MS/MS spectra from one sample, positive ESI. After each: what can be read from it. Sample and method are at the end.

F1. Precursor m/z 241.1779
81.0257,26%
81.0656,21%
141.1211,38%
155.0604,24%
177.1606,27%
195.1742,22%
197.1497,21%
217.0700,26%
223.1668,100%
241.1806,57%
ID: Best ion formula, uncertain: C14H25O3+. The call may need more than this one scan. Much of the strong signal is not assigned to this ion. Retention time: 3.4 min.

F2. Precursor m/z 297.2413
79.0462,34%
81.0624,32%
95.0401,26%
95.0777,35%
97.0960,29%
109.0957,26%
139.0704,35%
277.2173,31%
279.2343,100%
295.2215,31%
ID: Best ion formula, uncertain: C18H33O3+. Much of the strong signal is not assigned to this ion. Retention time: 3.4 min.

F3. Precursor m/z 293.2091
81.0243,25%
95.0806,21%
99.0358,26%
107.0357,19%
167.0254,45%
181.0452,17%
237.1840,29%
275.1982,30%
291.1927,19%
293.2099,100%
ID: Best ion formula, uncertain: C16H30NaO3+. This ion alone may not settle the call. Much of the strong signal is not assigned to this ion. Retention time: 3.5 min.

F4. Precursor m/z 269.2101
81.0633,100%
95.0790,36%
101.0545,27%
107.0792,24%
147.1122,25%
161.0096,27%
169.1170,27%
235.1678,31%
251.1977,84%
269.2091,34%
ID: Best ion formula, uncertain: C16H29O3+. A better scan would help confirm this. Much of the strong signal is not assigned to this ion. Retention time: 3.5 min.

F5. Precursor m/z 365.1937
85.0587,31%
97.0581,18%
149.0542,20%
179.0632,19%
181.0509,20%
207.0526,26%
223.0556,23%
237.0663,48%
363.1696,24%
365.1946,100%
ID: Best ion formula, uncertain: C18H30NaO6+. The call may need more than this one scan. Much of the strong signal is not assigned to this ion. Retention time: 3.5 min.

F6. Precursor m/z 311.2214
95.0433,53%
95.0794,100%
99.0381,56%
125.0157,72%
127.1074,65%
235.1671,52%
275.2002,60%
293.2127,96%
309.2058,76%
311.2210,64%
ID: Best ion formula, uncertain: C18H31O4+. Much of the strong signal is not assigned to this ion. Retention time: 3.8 min.

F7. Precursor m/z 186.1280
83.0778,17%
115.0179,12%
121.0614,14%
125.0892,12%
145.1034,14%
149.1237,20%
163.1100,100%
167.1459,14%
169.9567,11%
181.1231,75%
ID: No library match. No formula scored well. Retention time: 3.9 min.

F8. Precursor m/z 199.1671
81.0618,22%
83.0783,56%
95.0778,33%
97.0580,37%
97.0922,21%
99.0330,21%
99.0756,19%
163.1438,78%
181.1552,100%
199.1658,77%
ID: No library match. No formula scored well. Losses from the precursor: H2O to 181.1552. Retention time: 3.9 min.

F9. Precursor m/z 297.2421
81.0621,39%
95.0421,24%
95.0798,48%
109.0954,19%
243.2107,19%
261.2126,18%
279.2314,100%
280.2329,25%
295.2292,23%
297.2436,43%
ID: Ion formula C18H33O3+; adduct and structure open. Much of the strong signal is not assigned to this ion. Retention time: 3.9 min.

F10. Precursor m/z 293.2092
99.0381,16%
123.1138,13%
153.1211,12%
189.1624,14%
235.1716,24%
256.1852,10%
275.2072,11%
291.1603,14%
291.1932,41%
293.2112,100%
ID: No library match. No formula scored well. Retention time: 4.0 min.

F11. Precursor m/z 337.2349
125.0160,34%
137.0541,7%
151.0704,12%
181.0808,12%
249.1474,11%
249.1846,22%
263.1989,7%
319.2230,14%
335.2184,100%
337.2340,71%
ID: Best ion formula, uncertain: C20H33O4+. A better scan would help confirm this. Retention time: 4.1 min.

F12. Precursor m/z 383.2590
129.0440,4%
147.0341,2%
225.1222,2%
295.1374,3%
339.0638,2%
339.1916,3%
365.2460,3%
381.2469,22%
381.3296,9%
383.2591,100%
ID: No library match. No formula scored well. Losses from the precursor: H2O to 365.2460. Fragments with one fitting formula: 129.0440 C8H5N2+. Retention time: 4.1 min.

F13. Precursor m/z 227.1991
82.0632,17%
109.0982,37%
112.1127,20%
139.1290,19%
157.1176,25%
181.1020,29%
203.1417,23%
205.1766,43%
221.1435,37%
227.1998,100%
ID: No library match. No formula scored well. Retention time: 4.1 min.

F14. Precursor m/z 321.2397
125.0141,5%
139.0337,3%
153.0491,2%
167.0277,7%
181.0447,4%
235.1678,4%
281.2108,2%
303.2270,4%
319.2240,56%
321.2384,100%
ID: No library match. Formula candidates: C15H33N2O5+ (score 0.46, explains 51%). Retention time: 4.3 min.

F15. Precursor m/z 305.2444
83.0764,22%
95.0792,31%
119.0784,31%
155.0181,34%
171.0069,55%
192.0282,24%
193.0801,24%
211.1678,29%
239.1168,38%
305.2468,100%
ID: Best ion formula, uncertain: C18H34NaO2+. This ion alone may not settle the call. Much of the strong signal is not assigned to this ion. Retention time: 4.3 min.

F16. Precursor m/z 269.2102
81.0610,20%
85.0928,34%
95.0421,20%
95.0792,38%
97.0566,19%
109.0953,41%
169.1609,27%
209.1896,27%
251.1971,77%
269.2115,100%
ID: Best ion formula, uncertain: C16H29O3+. Much of the strong signal is not assigned to this ion. Retention time: 4.3 min.

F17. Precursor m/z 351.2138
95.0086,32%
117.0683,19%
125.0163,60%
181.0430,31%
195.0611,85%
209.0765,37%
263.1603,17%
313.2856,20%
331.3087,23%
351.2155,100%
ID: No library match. No formula scored well. Retention time: 4.4 min.

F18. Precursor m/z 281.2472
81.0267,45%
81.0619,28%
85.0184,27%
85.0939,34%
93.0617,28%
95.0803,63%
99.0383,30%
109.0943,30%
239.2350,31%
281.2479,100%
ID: Best ion formula, uncertain: C18H33O2+. Much of the strong signal is not assigned to this ion. Retention time: 4.4 min.

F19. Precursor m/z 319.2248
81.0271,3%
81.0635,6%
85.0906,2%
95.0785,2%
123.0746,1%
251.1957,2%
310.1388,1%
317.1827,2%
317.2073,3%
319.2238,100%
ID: Ion formula C18H32NaO3+; adduct and structure open. This ion alone may not settle the call. Retention time: 4.5 min.

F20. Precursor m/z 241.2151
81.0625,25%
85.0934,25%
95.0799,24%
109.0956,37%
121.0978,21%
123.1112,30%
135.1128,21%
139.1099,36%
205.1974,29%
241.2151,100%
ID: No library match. No formula scored well. Retention time: 4.6 min.

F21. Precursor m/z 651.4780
125.0156,8%
167.0619,4%
181.0793,4%
235.1592,5%
319.2262,8% C20H31O3+
321.2409,14%
335.2173,12% C18H32NaO4+
337.2327,100% C18H34NaO4+
338.2390,15%
351.2136,17%
ID: Best ion formula, uncertain: C36H68NaO8+. Retention time: 4.7 min.

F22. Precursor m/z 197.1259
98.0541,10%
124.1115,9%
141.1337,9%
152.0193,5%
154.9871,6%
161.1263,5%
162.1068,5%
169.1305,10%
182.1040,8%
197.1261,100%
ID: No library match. No formula scored well. Losses from the precursor: CO to 169.1305. Fragments with one fitting formula: 124.1115 C8H14N+. Retention time: 4.8 min.

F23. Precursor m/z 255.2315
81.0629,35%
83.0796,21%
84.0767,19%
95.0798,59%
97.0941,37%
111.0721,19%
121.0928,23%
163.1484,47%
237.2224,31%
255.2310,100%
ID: Best ion formula, uncertain: C16H31O2+. Much of the strong signal is not assigned to this ion. Retention time: 4.9 min.

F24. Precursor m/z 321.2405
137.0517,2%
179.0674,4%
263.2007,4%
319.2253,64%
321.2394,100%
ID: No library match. Formula candidates: C20H33O3+ (score 0.18, explains 36%). Retention time: 4.9 min.

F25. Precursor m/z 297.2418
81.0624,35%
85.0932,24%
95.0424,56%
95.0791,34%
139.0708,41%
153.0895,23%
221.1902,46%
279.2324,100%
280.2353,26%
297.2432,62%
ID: Ion formula C18H33O3+; adduct and structure open. Much of the strong signal is not assigned to this ion. Retention time: 5.0 min.

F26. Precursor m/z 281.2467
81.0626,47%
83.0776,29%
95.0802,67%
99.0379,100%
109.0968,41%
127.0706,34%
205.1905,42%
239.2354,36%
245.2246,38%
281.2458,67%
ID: Best ion formula, uncertain: C18H33O2+. Much of the strong signal is not assigned to this ion. Retention time: 5.0 min.

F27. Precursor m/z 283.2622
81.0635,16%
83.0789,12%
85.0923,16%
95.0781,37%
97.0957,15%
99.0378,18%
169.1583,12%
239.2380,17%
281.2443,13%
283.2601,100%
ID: Best ion formula, uncertain: C18H35O2+. Much of the strong signal is not assigned to this ion. Retention time: 5.0 min.

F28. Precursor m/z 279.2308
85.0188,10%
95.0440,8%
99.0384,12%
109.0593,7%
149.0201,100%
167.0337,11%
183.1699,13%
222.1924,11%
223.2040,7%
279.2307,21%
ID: Best ion formula, uncertain: C18H31O2+. This ion alone may not settle the call. Much of the strong signal is not assigned to this ion. Retention time: 5.0 min.

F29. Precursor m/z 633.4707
113.0494,5%
125.0168,5%
188.1247,4%
319.2240,100%
320.2282,25%
321.2389,44% C18H34NaO3+
322.2442,9%
335.2224,12% C20H31O4+
337.2357,54%
338.2391,9%
ID: Best ion formula, uncertain: C36H66NaO7+. The call may need more than this one scan. Retention time: 5.3 min.

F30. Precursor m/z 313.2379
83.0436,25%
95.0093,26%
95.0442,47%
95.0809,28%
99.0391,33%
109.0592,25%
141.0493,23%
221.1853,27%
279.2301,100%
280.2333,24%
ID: Best ion formula, uncertain: C18H33O4+. Much of the strong signal is not assigned to this ion. Retention time: 5.3 min.

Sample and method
Organism listed for the study: Homo sapiens
Instrument: maXis
Sample metadata: material: culture supernatant; medium: tryptic soy broth; extract: SPE, 100% methanol elution; method: C18 reverse phase, positive ESI, maXis Impact HD; setting: aerobic
Study: HMP cultures full set
